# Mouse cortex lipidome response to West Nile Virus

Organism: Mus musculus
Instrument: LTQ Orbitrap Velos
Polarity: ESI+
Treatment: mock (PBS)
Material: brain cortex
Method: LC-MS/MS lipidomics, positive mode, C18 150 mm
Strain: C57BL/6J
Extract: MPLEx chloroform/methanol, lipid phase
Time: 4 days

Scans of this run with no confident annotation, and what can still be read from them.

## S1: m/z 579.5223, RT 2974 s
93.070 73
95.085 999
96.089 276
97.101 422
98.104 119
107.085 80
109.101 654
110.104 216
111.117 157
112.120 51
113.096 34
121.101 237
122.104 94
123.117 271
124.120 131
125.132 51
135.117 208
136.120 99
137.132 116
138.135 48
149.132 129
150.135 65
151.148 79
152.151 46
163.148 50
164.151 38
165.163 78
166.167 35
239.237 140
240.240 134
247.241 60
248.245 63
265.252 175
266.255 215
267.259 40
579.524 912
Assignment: Ranked ion formulas (unconfirmed): C39H67N2O+ (score 0.08, explains 66%). Small ions: 165.163 C12H21+, 163.148 C12H19+, 151.148 C11H19+, 149.132 C11H17+, 137.132 C10H17+, 135.117 C10H15+, 125.132 C9H17+, 123.117 C9H15+, 121.101 C9H13+, 111.117 C8H15+, 109.101 C8H13+, 107.085 C8H11+, 97.101 C7H13+, 95.085 C7H11+, 93.070 C7H9+.

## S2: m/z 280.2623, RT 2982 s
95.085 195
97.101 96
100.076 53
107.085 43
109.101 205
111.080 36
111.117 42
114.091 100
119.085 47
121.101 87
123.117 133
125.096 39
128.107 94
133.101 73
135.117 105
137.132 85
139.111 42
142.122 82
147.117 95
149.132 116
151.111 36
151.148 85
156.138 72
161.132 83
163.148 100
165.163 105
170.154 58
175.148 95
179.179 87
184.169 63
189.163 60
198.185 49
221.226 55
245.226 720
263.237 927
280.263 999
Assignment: Probably FA 18:2 amide, C18H33NO, as [M+H]+. Confidence 0.82.
Peak formulas, by exact mass: 95.085: C7H11+ (loss of C11H23NO) | 97.101: C7H13+ (loss of C11H21NO) | 100.076: C5H10NO+ (loss of C13H24) | 107.085: C8H11+ (loss of C10H23NO) | 109.101: C8H13+ (loss of C10H21NO) | 111.117: C8H15+ (loss of C10H19NO) | 114.091: C6H12NO+ (loss of C12H22) | 119.085: C9H11+ (loss of C9H23NO) | 121.101: C9H13+ (loss of C9H21NO) | 123.117: C9H15+ (loss of C9H19NO) | 125.096: C8H13O+ (loss of C10H21N) | 128.107: C7H14NO+ (loss of C11H20) | 133.101: C10H13+ (loss of C8H21NO) | 135.117: C10H15+ (loss of C8H19NO) | 137.132: C10H17+ (loss of C8H17NO) | 139.111: C9H15O+ (loss of C9H19N) | 142.122: C8H16NO+ (loss of C10H18) | 147.117: C11H15+ (loss of C7H19NO) | 149.132: C11H17+ (loss of C7H17NO) | 151.148: C11H19+ (loss of C7H15NO) | 156.138: C9H18NO+ (loss of C9H16) | 163.148: C12H19+ (loss of C6H15NO) | 165.163: C12H21+ (loss of C6H13NO) | 170.154: C10H20NO+ (loss of C8H14) | 179.179: C13H23+ (loss of C5H11NO) | 184.169: C11H22NO+ (loss of C7H12) | 198.185: C12H24NO+ (loss of C6H10) | 221.226: C16H29+ (loss of C2H5NO) | 245.226: C18H29+ (loss of H2O + NH3) | 263.237: C18H31O+ (loss of NH3) | 280.263: precursor

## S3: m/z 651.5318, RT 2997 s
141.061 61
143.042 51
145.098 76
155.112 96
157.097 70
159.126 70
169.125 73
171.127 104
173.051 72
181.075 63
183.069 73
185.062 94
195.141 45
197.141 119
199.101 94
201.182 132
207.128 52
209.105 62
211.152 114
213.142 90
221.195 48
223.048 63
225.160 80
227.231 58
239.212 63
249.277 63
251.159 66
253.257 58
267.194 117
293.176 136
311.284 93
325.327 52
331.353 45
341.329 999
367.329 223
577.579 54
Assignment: The ion is C43H71O4+. A better scan would help confirm this. Some main peaks are unassigned, so the spectrum may be mixed.

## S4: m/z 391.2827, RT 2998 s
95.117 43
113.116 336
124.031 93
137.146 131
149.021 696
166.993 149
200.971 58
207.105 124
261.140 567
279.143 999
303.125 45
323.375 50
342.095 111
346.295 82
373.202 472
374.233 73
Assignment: Best ion formula, uncertain: C24H39O4+. The call may need more than this one scan. Some main peaks are unassigned, so the spectrum may be mixed.

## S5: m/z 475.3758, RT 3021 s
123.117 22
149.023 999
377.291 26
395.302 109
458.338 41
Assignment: C30H51O4+; most likely C30H50O4 as [M+H]+. No structure assigned. Likely class: Benzene and substituted derivatives. Confidence 0.87.
Possible structures for C30H50O4 [M+H]+ (probability): Diundecyl phthalate, CCCCCCCCCCCOC(=O)c1ccccc1C(=O)OCCCCCCCCCCC: 20% | 2-docosoxycarbonylbenzoic acid, CCCCCCCCCCCCCCCCCCCCCCOC(=O)c1ccccc1C(=O)O: 9% | bis(9-methyldecyl) benzene-1,2-dicarboxylate, CC(C)CCCCCCCCOC(=O)c1ccccc1C(=O)OCCCCCCCCC(C)C: 5% | something else: 66%
Peak formulas, by exact mass: 149.023: C8H5O3+

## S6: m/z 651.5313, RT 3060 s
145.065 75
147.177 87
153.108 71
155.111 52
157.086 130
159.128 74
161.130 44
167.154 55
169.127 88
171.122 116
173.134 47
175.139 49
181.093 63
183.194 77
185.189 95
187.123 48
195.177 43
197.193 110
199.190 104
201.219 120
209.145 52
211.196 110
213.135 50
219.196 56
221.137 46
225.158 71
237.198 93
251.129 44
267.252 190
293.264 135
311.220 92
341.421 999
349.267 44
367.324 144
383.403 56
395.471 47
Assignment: Best ion formula, uncertain: C43H71O4+. Some main peaks are unassigned, so the spectrum may be mixed.

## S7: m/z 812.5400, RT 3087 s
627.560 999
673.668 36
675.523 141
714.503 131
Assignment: Best ion formula, uncertain: C44H79NO10P+.
Peak formulas, by exact mass: 714.503: C39H73NO8P+ (loss of C5H6O2)

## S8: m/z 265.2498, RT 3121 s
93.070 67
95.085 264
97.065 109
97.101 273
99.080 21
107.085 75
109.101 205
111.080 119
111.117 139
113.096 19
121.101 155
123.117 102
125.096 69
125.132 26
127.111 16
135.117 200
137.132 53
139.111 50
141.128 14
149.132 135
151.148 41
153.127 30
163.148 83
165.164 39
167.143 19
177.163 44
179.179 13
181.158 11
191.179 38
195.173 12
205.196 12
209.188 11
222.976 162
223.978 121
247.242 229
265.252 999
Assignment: The ion is C18H33O+. Confidence 1.00.
Peak formulas, by exact mass: 93.070: C7H9+ (loss of C11H24O) | 95.085: C7H11+ (loss of C11H22O) | 97.065: C6H9O+ (loss of C12H24) | 97.101: C7H13+ (loss of C11H20O) | 99.080: C6H11O+ (loss of C12H22) | 107.085: C8H11+ (loss of C10H22O) | 109.101: C8H13+ (loss of C10H20O) | 111.080: C7H11O+ (loss of C11H22) | 111.117: C8H15+ (loss of C10H18O) | 113.096: C7H13O+ (loss of C11H20) | 121.101: C9H13+ (loss of C9H20O) | 123.117: C9H15+ (loss of C9H18O) | 125.096: C8H13O+ (loss of C10H20) | 125.132: C9H17+ (loss of C9H16O) | 127.111: C8H15O+ (loss of C10H18) | 135.117: C10H15+ (loss of C8H18O) | 137.132: C10H17+ (loss of C8H16O) | 139.111: C9H15O+ (loss of C9H18) | 141.128: C9H17O+ (loss of C9H16) | 149.132: C11H17+ (loss of C7H16O) | 151.148: C11H19+ (loss of C7H14O) | 153.127: C10H17O+ (loss of C8H16) | 163.148: C12H19+ (loss of C6H14O) | 165.164: C12H21+ (loss of C6H12O) | 167.143: C11H19O+ (loss of C7H14) | 177.163: C13H21+ (loss of C5H12O) | 179.179: C13H23+ (loss of C5H10O) | 181.158: C12H21O+ (loss of C6H12) | 191.179: C14H23+ (loss of C4H10O) | 195.173: C13H23O+ (loss of C5H10) | 205.196: C15H25+ (loss of C3H8O) | 247.242: C18H31+ (loss of H2O) | 265.252: precursor

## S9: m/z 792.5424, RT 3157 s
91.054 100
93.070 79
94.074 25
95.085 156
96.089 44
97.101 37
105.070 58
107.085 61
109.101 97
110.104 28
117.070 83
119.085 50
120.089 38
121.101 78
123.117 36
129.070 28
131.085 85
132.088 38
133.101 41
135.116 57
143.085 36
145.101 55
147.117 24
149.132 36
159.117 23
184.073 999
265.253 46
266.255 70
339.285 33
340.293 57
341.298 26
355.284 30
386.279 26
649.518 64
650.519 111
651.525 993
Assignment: Best ion formula, uncertain: C45H77NO8P+. What was isolated is the M+2 isotope of that ion. Confidence 0.84.

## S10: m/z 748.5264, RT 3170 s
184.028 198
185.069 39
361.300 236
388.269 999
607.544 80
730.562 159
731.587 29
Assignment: Ranked ion formulas (unconfirmed): C43H75NO7P+ (score 0.52, explains 71%). Top candidate: [M+H]+ of C43H74NO7P.

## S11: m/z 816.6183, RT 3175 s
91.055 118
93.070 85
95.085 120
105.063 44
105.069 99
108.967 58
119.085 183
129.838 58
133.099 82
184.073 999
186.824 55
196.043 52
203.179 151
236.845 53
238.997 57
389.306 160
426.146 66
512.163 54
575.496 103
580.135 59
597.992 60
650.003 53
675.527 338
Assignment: Small ions: 119.085 C9H11+, 105.069 C8H9+, 95.085 C7H11+, 93.070 C7H9+, 91.055 C7H7+.

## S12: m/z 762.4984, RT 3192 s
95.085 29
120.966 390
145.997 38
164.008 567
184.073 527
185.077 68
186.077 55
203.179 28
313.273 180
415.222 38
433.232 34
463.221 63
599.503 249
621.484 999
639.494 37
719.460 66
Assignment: Best ion formula, uncertain: C41H74NNaO8P+. Likely class: Glycerophospholipids. Confidence 0.74.
Peak formulas, by exact mass: 164.008: C2H8NNaO4P+ | 313.273: C19H37O3+ | 463.221: C23H37NaO6P+ | 621.484: C39H66NaO4+ (loss of C2H8NO4P) | 719.460: C39H69NaO8P+ (loss of C2H5N)

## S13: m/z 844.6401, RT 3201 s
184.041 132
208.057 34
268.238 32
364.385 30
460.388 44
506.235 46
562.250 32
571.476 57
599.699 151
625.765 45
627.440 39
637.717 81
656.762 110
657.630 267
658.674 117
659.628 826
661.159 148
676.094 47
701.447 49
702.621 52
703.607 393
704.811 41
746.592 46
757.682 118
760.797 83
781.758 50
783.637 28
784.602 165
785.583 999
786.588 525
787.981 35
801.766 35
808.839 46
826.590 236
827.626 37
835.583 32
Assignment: Best ion formula, uncertain: C47H91NO9P+.

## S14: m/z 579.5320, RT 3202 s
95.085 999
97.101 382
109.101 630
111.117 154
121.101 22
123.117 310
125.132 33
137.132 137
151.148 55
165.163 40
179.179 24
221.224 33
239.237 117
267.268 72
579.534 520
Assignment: Best ion formula, uncertain: C37H71O4+.
Peak formulas, by exact mass: 95.085: C7H11+ | 97.101: C7H13+ | 109.101: C8H13+ | 111.117: C8H15+ | 123.117: C9H15+ | 137.132: C10H17+ | 151.148: C11H19+ | 165.163: C12H21+ | 239.237: C16H31O+ | 267.268: C18H35O+ | 579.534: precursor

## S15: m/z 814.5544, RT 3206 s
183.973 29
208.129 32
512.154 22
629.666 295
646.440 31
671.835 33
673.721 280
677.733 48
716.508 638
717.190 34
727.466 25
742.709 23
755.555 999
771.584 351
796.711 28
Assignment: Tentatively the lipid PS 36:0 (C42H82NO10P, [M+Na]+).

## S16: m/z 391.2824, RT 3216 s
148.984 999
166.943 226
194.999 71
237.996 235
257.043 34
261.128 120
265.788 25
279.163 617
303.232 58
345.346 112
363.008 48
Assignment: C24H39O4+; most likely C24H38O4 as [M+H]+. No structure assigned. Some main peaks are unassigned, so the spectrum may be mixed.
